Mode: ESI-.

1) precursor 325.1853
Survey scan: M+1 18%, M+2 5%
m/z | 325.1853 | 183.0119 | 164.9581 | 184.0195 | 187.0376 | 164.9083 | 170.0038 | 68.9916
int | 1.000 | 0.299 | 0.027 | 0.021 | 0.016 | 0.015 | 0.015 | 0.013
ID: C18H29O3S-; most likely C18H30O3S as [M-H]-. No structure assigned. This scan alone may not settle the call. Observed at 12.4 min. Collision energy 30.
Candidates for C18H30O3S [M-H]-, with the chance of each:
- Dodecylbenzenesulfonic acid, CCCCCCCCCCCCc1ccc(S(=O)(=O)O)cc1: 44%
- 4-dodecan-3-ylbenzenesulfonic acid, CCCCCCCCCC(CC)c1ccc(S(=O)(=O)O)cc1: 11%
- none of these: 45%
Assigned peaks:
- 325.1853 C18H29O3S- (precursor)
- 183.0119 C8H7O3S-

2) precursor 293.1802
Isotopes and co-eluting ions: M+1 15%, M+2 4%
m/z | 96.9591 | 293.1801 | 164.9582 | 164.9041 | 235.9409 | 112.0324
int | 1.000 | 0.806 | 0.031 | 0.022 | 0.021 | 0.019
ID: The ion is C14H29O4S-. This scan alone may not settle the call. Observed at 12.4 min. Collision energy 30.

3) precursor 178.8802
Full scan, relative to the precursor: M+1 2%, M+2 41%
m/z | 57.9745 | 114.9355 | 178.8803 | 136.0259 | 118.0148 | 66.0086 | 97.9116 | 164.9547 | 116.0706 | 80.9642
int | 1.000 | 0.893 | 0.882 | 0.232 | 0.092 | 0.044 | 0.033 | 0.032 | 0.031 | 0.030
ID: Reads as inorganic or metal-containing ion. Observed at 12.3 min. Collision energy 30.

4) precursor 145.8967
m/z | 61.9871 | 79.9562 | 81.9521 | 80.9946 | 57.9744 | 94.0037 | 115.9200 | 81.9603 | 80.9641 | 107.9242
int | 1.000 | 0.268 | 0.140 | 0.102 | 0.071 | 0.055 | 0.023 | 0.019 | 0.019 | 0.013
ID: Reads as inorganic or metal-containing ion. The spectrum may be mixed. Observed at 12.3 min. Collision energy 30.

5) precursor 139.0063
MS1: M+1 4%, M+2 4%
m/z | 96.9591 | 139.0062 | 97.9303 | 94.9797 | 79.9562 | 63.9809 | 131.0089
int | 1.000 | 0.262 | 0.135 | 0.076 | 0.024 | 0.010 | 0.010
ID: C3H7O4S-; most likely C3H8O4S as [M-H]-. No structure assigned. Observed at 12.3 min. Collision energy 30.

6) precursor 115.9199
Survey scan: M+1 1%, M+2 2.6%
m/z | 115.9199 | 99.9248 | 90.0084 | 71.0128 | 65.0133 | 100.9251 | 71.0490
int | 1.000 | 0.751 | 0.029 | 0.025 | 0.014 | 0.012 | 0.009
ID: Reads as inorganic or metal-containing ion. Observed at 12.4 min. Collision energy 30.

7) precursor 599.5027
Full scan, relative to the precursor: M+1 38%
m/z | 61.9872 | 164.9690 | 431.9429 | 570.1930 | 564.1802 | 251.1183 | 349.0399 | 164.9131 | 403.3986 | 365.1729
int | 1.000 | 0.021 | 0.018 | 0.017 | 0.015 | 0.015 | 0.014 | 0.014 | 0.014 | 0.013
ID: Reads as inorganic or metal-containing ion. Observed at 12.5 min. Collision energy 30.

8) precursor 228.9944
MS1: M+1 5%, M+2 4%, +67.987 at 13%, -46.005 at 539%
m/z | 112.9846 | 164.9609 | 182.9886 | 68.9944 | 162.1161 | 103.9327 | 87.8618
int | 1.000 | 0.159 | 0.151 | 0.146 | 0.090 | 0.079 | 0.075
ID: The ion is C4H3F6O4-. This scan alone may not settle the call. Observed at 12.3 min. Collision energy 30.

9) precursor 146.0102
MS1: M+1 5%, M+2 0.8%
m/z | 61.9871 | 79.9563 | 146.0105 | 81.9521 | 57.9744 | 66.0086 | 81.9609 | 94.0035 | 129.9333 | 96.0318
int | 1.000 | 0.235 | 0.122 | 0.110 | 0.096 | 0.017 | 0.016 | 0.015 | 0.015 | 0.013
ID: Reads as inorganic or metal-containing ion. Observed at 12.4 min. Collision energy 30.

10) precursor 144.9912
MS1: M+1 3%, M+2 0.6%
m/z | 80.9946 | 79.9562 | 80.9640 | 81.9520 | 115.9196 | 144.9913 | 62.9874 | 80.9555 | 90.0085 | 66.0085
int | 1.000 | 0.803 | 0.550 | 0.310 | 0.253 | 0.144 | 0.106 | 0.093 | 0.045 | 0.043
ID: Reads as inorganic or metal-containing ion. Observed at 12.4 min. Collision energy 30.

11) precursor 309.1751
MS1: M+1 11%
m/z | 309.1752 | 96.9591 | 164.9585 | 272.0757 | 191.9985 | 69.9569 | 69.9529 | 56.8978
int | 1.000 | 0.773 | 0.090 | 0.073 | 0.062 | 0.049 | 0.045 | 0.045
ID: Ion formula probably C14H29O5S-. This scan alone may not settle the call. Observed at 12.3 min. Collision energy 30.

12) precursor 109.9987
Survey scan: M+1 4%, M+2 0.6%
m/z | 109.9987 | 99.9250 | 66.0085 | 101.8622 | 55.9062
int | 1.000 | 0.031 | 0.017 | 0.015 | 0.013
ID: Reads as inorganic or metal-containing ion. Observed at 12.3 min. Collision energy 30.

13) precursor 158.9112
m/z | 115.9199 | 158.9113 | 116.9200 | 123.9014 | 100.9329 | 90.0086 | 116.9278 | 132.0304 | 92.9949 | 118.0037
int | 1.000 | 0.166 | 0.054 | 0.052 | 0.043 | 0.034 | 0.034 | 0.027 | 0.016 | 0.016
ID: Reads as inorganic or metal-containing ion. The spectrum may be mixed. Observed at 12.3 min. Collision energy 30.

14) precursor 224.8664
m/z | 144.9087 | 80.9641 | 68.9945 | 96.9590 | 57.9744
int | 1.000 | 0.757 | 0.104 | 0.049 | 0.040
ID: Reads as inorganic or metal-containing ion. Observed at 12.4 min. Collision energy 30.

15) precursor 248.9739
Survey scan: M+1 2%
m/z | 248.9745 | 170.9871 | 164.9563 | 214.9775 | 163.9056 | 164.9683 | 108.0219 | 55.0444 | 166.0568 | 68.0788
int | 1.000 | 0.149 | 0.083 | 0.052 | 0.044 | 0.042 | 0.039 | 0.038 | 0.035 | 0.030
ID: Reads as inorganic or metal-containing ion. Observed at 12.3 min. Collision energy 30.

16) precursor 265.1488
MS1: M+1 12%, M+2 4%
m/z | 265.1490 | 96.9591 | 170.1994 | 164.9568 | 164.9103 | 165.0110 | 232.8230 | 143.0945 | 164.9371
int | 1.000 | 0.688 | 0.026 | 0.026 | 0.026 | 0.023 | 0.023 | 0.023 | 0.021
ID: The ion is C12H25O4S-. This scan alone may not settle the call. Observed at 12.4 min. Collision energy 30.

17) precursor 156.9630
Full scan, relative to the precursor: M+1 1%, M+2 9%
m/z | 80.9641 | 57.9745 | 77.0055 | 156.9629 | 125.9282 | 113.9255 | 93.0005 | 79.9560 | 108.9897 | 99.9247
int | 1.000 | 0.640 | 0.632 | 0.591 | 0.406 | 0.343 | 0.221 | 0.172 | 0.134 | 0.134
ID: Reads as inorganic or metal-containing ion. Observed at 12.4 min. Collision energy 30.

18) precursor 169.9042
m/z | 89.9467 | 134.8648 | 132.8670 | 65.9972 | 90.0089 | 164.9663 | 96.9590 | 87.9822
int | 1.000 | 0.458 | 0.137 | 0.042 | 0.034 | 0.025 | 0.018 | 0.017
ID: Reads as inorganic or metal-containing ion. The spectrum may be mixed. Observed at 12.3 min. Collision energy 30.

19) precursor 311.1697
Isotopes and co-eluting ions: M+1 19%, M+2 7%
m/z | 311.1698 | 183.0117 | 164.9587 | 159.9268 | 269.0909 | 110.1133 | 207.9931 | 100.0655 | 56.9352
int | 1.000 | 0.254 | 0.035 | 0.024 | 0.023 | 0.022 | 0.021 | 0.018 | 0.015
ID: Ion formula probably C17H27O3S-. This scan alone may not settle the call. Observed at 12.4 min. Collision energy 30.

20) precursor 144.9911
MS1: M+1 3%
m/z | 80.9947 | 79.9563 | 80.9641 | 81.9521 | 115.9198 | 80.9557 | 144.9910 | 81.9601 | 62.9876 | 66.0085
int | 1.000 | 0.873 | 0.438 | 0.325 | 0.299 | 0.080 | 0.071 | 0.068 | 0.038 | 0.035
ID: Reads as inorganic or metal-containing ion. Observed at 12.3 min. Collision energy 30.

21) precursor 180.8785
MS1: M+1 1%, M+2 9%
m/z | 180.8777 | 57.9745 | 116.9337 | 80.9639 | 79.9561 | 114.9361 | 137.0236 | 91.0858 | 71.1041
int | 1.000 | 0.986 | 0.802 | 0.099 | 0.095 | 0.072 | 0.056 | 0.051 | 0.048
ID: Reads as inorganic or metal-containing ion. Observed at 12.4 min. Collision energy 30.

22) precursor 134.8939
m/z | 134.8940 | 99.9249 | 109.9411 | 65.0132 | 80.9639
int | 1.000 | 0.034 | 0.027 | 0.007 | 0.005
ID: Reads as inorganic or metal-containing ion. Observed at 12.3 min. Collision energy 30.

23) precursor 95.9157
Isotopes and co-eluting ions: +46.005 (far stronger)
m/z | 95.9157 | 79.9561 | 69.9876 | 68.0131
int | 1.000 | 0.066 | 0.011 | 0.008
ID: Reads as inorganic or metal-containing ion. This scan alone may not settle the call. Observed at 12.3 min. Collision energy 30.

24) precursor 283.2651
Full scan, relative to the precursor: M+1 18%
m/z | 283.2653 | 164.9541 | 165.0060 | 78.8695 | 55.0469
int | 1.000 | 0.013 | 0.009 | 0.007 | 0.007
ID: Ion formula probably C18H35O2-. This scan alone may not settle the call. Observed at 12.3 min. Collision energy 30.

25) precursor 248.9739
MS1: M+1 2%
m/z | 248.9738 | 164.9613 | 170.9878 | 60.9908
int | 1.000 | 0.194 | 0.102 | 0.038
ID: Reads as inorganic or metal-containing ion. This scan alone may not settle the call. Observed at 12.4 min. Collision energy 30.

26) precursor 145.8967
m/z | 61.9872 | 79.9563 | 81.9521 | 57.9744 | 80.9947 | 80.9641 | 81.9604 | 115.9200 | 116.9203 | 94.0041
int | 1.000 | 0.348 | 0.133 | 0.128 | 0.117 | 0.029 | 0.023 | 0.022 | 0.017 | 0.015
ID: Reads as inorganic or metal-containing ion. The spectrum may be mixed. Observed at 12.5 min. Collision energy 30.

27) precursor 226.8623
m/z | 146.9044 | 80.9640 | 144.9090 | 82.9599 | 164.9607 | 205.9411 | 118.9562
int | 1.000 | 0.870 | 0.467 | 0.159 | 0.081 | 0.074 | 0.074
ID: Reads as inorganic or metal-containing ion. Observed at 12.3 min. Collision energy 30.

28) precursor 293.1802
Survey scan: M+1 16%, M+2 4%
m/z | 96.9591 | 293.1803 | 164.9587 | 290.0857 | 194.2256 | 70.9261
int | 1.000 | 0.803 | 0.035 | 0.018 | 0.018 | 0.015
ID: Ion formula probably C14H29O4S-. Observed at 12.3 min. Collision energy 30.

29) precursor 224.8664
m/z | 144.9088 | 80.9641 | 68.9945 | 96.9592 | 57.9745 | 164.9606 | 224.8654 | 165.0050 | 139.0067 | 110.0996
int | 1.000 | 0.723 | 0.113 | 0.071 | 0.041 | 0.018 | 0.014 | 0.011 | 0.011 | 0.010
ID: Reads as inorganic or metal-containing ion. Observed at 12.3 min. Collision energy 30.

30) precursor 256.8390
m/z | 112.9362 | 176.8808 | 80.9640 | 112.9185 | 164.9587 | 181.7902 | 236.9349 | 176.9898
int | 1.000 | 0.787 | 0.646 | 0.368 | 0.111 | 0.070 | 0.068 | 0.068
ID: Reads as inorganic or metal-containing ion. Observed at 12.3 min. Collision energy 30.

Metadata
Mass spectrometer: Thermo Q Exactive Orbitrap
This injection: method: negative mode, reversed phase; run type: pooled QC; material: Cultured cells; chromatography: Reversed phase; Acquity UPLC HSS T3 (150 x 2.1mm,1.8um)
Study: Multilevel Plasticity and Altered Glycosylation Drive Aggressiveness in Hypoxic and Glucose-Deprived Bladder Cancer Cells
